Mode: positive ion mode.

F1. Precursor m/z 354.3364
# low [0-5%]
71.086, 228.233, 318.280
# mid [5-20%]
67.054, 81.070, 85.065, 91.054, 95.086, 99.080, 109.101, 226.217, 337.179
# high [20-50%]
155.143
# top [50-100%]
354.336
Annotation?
Best ion formula, uncertain: C22H44NO2+. Estimated probability 0.56. RT = 5.0 min.
Peak formulas, by exact mass: 354.336 C22H44NO2+ precursor | 228.233 C14H30NO+ | 226.217 C14H28NO+ | 155.143 C10H19O+ | 109.101 C8H13+ | 99.080 C6H11O+ | 95.086 C7H11+ | 91.054 C7H7+ | 85.065 C5H9O+ | 81.070 C6H9+ | 71.086 C5H11+ | 67.054 C5H7+

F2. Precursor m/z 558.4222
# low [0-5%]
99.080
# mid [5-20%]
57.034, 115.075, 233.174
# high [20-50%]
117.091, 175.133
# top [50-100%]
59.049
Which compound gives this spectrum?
Likely PPG (9), CC(O)COC(C)COC(C)COC(C)COC(C)COC(C)COC(C)COC(C)COC(C)CO (C27H56O10, [M+NH4]+). Class: Organooxygen compounds. Estimated probability 0.90. RT = 5.2 min.
Chance of each structure for C27H56O10 [M+NH4]+: PPG (9), CC(O)COC(C)COC(C)COC(C)COC(C)COC(C)COC(C)COC(C)COC(C)CO 90% | none of these 10%
Peak formulas, by exact mass: 233.174 C12H25O4+ | 175.133 C9H19O3+ | 117.091 C6H13O2+ | 115.075 C6H11O2+ | 59.049 C3H7O+ | 57.034 C3H5O+

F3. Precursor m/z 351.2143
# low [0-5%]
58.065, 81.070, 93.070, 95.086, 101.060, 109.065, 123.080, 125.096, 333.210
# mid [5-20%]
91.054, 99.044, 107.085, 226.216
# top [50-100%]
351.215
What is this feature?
Best ion formula, uncertain: C20H31O5+. Estimated probability 0.70. RT = 5.0 min.
Peak formulas, by exact mass: 351.215 C20H31O5+ precursor | 125.096 C8H13O+ | 123.080 C8H11O+ | 109.065 C7H9O+ | 107.085 C8H11+ | 101.060 C5H9O2+ | 99.044 C5H7O2+ | 95.086 C7H11+ | 93.070 C7H9+ | 91.054 C7H7+ | 81.070 C6H9+

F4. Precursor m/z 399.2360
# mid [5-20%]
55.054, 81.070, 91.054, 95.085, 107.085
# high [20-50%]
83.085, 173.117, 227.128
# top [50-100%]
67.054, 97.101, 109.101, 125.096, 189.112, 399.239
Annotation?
Likely formula C21H34O7 ([M+H]+, ion C21H35O7+). Estimated probability 0.72. RT = 5.0 min.
Peak formulas, by exact mass: 399.239 C21H35O7+ precursor | 227.128 C12H19O4+ | 189.112 C9H17O4+ | 173.117 C9H17O3+ | 125.096 C8H13O+ | 109.101 C8H13+ | 107.085 C8H11+ | 97.101 C7H13+ | 95.085 C7H11+ | 91.054 C7H7+ | 83.085 C6H11+ | 81.070 C6H9+ | 67.054 C5H7+ | 55.054 C4H7+

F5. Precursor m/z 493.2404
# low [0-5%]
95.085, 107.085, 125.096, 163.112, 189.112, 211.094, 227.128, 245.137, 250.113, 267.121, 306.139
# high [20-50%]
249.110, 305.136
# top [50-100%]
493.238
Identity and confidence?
Likely formula C24H38O9 ([M+Na]+, ion C24H38NaO9+). Estimated probability 0.86. RT = 5.2 min.
Peak formulas, by exact mass: 493.238 C24H38NaO9+ precursor | 305.136 C15H22NaO5+ | 267.121 C12H20NaO5+ | 249.110 C12H18NaO4+ | 245.137 C12H21O5+ | 227.128 C12H19O4+ | 211.094 C9H16NaO4+ | 189.112 C9H17O4+ | 163.112 C11H15O+ | 125.096 C8H13O+

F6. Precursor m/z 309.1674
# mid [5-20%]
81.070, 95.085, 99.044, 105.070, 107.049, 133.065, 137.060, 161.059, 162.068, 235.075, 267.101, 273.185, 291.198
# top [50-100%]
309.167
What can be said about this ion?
The ion is C15H26NaO5+. Another ion of the same compound would help confirm this. Estimated probability 0.92. RT = 5.2 min.
Peak formulas, by exact mass: 309.167 C15H26NaO5+ precursor | 162.068 C10H10O2+• | 161.059 C10H9O2+ | 137.060 C8H9O2+ | 133.065 C9H9O+ | 107.049 C7H7O+ | 105.070 C8H9+ | 99.044 C5H7O2+ | 95.085 C7H11+ | 81.070 C6H9+

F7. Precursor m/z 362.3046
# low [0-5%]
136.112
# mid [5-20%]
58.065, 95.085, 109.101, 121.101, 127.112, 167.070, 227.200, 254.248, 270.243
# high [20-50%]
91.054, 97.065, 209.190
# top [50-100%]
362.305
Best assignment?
Likely formula C23H40NO2 ([M]+, ion C23H40NO2+). Estimated probability 0.87. RT = 5.1 min.
Chance of each structure for C23H40NO2 [M]+: C[N+](C)(CCCCCCCCCCCCCC(=O)O)Cc1ccccc1 11% | none of these 89%
Peak formulas, by exact mass: 362.305 C23H40NO2+ precursor | 270.243 C16H32NO2+ loss of C7H8 | 254.248 C16H32NO+ | 227.200 C14H27O2+ | 209.190 C14H25O+ | 136.112 C9H14N+ | 127.112 C8H15O+ | 121.101 C9H13+ | 109.101 C8H13+ | 97.065 C6H9O+ | 95.085 C7H11+ | 91.054 C7H7+ | 58.065 C3H8N+

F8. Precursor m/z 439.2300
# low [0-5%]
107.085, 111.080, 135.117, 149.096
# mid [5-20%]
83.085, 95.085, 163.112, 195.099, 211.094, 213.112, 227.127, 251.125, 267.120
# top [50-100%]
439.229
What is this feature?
Likely formula C21H36O8 ([M+Na]+, ion C21H36NaO8+). This scan alone may not settle the call. Estimated probability 0.90. RT = 5.0 min.
Peak formulas, by exact mass: 439.229 C21H36NaO8+ precursor | 267.120 C12H20NaO5+ | 251.125 C12H20NaO4+ | 227.127 C12H19O4+ | 213.112 C11H17O4+ | 211.094 C9H16NaO4+ | 195.099 C9H16NaO3+ | 163.112 C11H15O+ | 149.096 C10H13O+ | 135.117 C10H15+ | 111.080 C7H11O+ | 107.085 C8H11+ | 95.085 C7H11+ | 83.085 C6H11+

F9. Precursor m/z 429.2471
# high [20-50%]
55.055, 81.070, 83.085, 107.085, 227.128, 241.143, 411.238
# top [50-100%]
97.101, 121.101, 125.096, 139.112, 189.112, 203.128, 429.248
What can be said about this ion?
Low-mass fragments fit 139.112 C9H15O+, 125.096 C8H13O+, 121.101 C9H13+, 107.085 C8H11+, 97.101 C7H13+, 83.085 C6H11+, 81.070 C6H9+, 55.055 C4H7+. No confident formula. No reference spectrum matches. RT = 5.0 min

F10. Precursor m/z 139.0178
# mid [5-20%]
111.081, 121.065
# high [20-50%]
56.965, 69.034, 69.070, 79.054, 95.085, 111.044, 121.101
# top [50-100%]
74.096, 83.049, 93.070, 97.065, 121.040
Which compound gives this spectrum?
No confident formula. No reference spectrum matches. RT = 5.2 min

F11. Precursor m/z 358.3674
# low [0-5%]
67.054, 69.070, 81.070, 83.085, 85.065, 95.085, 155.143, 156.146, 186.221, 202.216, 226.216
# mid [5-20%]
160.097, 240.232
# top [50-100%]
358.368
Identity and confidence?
Best ion formula, uncertain: C22H48NO2+. This scan alone may not settle the call. RT = 5.0 min

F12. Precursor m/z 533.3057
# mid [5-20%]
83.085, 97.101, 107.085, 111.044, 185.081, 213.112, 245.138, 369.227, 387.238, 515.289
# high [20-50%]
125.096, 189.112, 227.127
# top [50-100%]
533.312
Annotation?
Low-mass fragments fit 125.096 C8H13O+, 111.044 C6H7O2+, 107.085 C8H11+, 97.101 C7H13+, 83.085 C6H11+. Tentative formulas, best first: C25H45N2O10+, score 0.30. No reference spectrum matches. RT = 5.1 min

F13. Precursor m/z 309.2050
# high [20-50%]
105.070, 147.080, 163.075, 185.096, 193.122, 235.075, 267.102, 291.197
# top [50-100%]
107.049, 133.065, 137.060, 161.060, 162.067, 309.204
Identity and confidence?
Best ion formula, uncertain: C18H29O4+. Estimated probability 0.79. RT = 5.1 min.
Peak formulas, by exact mass: 309.204 C18H29O4+ precursor | 193.122 C12H17O2+ | 163.075 C10H11O2+ | 162.067 C10H10O2+• | 161.060 C10H9O2+ | 147.080 C10H11O+ | 137.060 C8H9O2+ | 133.065 C9H9O+ | 107.049 C7H7O+ | 105.070 C8H9+

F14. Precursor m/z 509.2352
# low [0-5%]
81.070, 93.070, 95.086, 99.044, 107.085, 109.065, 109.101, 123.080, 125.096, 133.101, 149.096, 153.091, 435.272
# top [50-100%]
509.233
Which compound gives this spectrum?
Best ion formula, uncertain: C24H38NaO10+. RT = 5.1 min.
Peak formulas, by exact mass: 509.233 C24H38NaO10+ precursor | 153.091 C9H13O2+ | 149.096 C10H13O+ | 133.101 C10H13+ | 125.096 C8H13O+ | 123.080 C8H11O+ | 109.101 C8H13+ | 109.065 C7H9O+ | 107.085 C8H11+ | 99.044 C5H7O2+ | 95.086 C7H11+ | 93.070 C7H9+ | 81.070 C6H9+

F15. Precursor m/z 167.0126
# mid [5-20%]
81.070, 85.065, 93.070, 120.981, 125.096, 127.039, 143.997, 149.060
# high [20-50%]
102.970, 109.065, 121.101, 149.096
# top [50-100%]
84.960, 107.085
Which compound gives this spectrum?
Probably not a sample metabolite as such: calcium adduct ion, CaC5H7N2O2+. Estimated probability 0.54. RT = 5.1 min

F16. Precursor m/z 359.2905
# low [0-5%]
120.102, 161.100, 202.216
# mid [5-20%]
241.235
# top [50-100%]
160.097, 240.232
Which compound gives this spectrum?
Likely formula C19H38N2O4 ([M+H]+, ion C19H39N2O4+). This scan alone may not settle the call. Estimated probability 0.77. RT = 5.0 min.
Peak formulas, by exact mass: 240.232 C15H30NO+ | 160.097 C7H14NO3+

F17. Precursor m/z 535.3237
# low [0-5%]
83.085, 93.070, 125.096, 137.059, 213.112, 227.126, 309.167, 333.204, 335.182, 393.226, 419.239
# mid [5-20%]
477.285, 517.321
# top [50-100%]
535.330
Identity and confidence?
Low-mass fragments fit 125.096 C8H13O+, 93.070 C7H9+, 83.085 C6H11+. No confident formula. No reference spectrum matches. RT = 5.1 min

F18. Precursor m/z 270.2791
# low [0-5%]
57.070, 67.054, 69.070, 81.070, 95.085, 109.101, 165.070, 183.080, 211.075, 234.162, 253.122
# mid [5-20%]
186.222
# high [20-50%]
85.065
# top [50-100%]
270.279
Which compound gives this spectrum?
Best ion formula, uncertain: C17H36NO+. Estimated probability 0.82. RT = 5.0 min.
Peak formulas, by exact mass: 270.279 C17H36NO+ precursor | 186.222 C12H28N+ loss of C5H8O | 109.101 C8H13+ | 95.085 C7H11+ | 85.065 C5H9O+ | 81.070 C6H9+ | 69.070 C5H9+ | 67.054 C5H7+ | 57.070 C4H9+

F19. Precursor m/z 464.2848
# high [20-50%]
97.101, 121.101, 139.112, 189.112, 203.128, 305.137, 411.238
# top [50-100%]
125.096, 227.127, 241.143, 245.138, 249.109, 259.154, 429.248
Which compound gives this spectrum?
Best ion formula, uncertain: C22H42NO9+. RT = 5.0 min.
Peak formulas, by exact mass: 429.248 C22H37O8+ loss of H2O + NH3 | 411.238 C22H35O7+ loss of 2 H2O + NH3 | 259.154 C13H23O5+ | 245.138 C12H21O5+ | 241.143 C13H21O4+ | 227.127 C12H19O4+ | 203.128 C10H19O4+ | 189.112 C9H17O4+ | 139.112 C9H15O+ | 125.096 C8H13O+ | 121.101 C9H13+ | 97.101 C7H13+

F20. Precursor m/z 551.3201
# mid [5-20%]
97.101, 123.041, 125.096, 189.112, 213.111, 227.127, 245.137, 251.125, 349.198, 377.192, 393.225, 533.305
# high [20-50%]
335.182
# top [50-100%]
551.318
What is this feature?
Best ion formula, uncertain: C28H48NaO9+. This scan alone may not settle the call. Estimated probability 0.64. RT = 5.1 min.
Peak formulas, by exact mass: 551.318 C28H48NaO9+ precursor | 393.225 C20H34NaO6+ | 377.192 C19H30NaO6+ | 349.198 C18H30NaO5+ | 335.182 C17H28NaO5+ | 251.125 C12H20NaO4+ | 245.137 C12H21O5+ | 227.127 C12H19O4+ | 213.111 C11H17O4+ | 189.112 C9H17O4+ | 125.096 C8H13O+ | 123.041 C5H8NaO2+ | 97.101 C7H13+

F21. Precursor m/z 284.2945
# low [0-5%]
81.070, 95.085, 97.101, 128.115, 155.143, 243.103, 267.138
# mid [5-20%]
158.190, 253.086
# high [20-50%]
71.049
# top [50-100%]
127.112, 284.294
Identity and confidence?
Best ion formula, uncertain: C18H38NO+. Estimated probability 0.79. RT = 5.0 min.
Peak formulas, by exact mass: 284.294 C18H38NO+ precursor | 158.190 C10H24N+ | 155.143 C10H19O+ | 127.112 C8H15O+ | 71.049 C4H7O+

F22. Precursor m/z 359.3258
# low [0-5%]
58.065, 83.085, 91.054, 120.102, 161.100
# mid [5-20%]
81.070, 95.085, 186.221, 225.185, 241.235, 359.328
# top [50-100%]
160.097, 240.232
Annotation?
Likely CCCCCCCCCCCC(=O)NCCC[N+](C)(C)CC(O)CO or a close isomer (C20H43N2O3, [M]+). Class: Fatty Acyls. Estimated probability 0.71. RT = 5.0 min.
Chance of each structure for C20H43N2O3 [M]+: CCCCCCCCCCCC(=O)NCCC[N+](C)(C)CC(O)CO 71% | none of these 29%
Peak formulas, by exact mass: 359.328 C20H43N2O3+ precursor | 240.232 C15H30NO+ | 186.221 C12H28N+ | 160.097 C7H14NO3+ | 95.085 C7H11+ | 91.054 C7H7+ | 81.070 C6H9+

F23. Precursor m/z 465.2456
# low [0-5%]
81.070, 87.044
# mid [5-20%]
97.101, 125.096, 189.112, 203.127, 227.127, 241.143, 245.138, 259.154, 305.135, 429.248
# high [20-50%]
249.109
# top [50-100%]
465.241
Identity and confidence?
Low-mass fragments fit 125.096 C8H13O+, 97.101 C7H13+, 87.044 C4H7O2+, 81.070 C6H9+. Tentative formulas, best first: C23H38NaO8+, score 0.14. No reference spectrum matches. RT = 5.0 min

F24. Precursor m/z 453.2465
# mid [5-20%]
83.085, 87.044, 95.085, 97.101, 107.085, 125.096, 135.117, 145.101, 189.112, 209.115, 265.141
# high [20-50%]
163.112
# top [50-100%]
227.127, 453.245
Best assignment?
The ion at 227.127 would be the monomer if this is a proton-bound dimer. Low-mass fragments fit 163.112 C11H15O+, 145.101 C11H13+, 135.117 C10H15+, 125.096 C8H13O+, 107.085 C8H11+, 97.101 C7H13+, 95.085 C7H11+, 87.044 C4H7O2+, 83.085 C6H11+. Tentative formulas, best first: C22H38NaO8+, score 0.08. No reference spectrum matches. RT = 5.2 min

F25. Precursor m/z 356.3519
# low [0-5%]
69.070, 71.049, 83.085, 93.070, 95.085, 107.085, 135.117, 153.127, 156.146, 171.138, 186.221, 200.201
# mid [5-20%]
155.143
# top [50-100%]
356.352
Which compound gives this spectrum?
Best ion formula, uncertain: C22H46NO2+. Estimated probability 0.56. RT = 5.2 min.
Peak formulas, by exact mass: 356.352 C22H46NO2+ precursor | 200.201 C12H26NO+ | 186.221 C12H28N+ | 171.138 C10H19O2+ | 155.143 C10H19O+ | 153.127 C10H17O+ | 135.117 C10H15+ | 107.085 C8H11+ | 95.085 C7H11+ | 93.070 C7H9+ | 83.085 C6H11+ | 71.049 C4H7O+ | 69.070 C5H9+

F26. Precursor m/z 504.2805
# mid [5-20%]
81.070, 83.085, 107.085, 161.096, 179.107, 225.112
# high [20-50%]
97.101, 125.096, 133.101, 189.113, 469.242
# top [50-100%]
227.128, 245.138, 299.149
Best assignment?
Likely formula C24H38O10 ([M+NH4]+, ion C24H42NO10+). This scan alone may not settle the call. Estimated probability 0.83. RT = 5.0 min.
Peak formulas, by exact mass: 469.242 C24H37O9+ loss of H2O + NH3 | 299.149 C15H23O6+ | 245.138 C12H21O5+ | 227.128 C12H19O4+ | 225.112 C12H17O4+ | 179.107 C11H15O2+ | 161.096 C11H13O+ | 133.101 C10H13+ | 125.096 C8H13O+ | 107.085 C8H11+ | 97.101 C7H13+ | 83.085 C6H11+ | 81.070 C6H9+

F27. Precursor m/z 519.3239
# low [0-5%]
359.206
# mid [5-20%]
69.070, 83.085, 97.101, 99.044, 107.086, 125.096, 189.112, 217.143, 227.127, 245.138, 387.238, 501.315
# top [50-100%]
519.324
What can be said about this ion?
Low-mass fragments fit 125.096 C8H13O+, 107.086 C8H11+, 99.044 C5H7O2+, 97.101 C7H13+, 83.085 C6H11+, 69.070 C5H9+. No confident formula. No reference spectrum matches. RT = 5.2 min

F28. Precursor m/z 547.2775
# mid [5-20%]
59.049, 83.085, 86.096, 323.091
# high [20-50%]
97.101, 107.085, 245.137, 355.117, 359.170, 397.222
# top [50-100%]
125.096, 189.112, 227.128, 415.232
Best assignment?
Low-mass fragments fit 125.096 C8H13O+, 107.085 C8H11+, 97.101 C7H13+, 86.096 C5H12N+, 83.085 C6H11+, 59.049 C3H7O+. Tentative formulas, best first: C25H44N2O9P+, score 0.20; C30H40N2NaO6+, score 0.09. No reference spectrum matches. RT = 5.1 min

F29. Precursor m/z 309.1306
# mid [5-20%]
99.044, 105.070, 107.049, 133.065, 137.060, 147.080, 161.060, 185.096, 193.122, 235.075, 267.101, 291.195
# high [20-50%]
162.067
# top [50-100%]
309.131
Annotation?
Best ion formula, uncertain: C14H22NaO6+. Another ion of the same compound would help confirm this. Estimated probability 0.88. RT = 5.1 min.
Peak formulas, by exact mass: 309.131 C14H22NaO6+ precursor | 193.122 C12H17O2+ | 185.096 C13H13O+ | 162.067 C10H10O2+• | 161.060 C10H9O2+ | 147.080 C10H11O+ | 137.060 C8H9O2+ | 133.065 C9H9O+ | 107.049 C7H7O+ | 105.070 C8H9+ | 99.044 C5H7O2+

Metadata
Source given for the study: built environment
Instrument: Q Exactive
Study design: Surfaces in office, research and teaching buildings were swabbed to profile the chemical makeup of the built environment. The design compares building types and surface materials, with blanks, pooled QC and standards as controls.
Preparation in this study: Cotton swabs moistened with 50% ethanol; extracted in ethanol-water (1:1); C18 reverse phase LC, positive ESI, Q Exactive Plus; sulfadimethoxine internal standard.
Setting: office building
Material: metal surface swab
Method: C18 positive ESI Q Exactive Plus
Surface location: water_fountain
Extract: 50% ethanol
Project: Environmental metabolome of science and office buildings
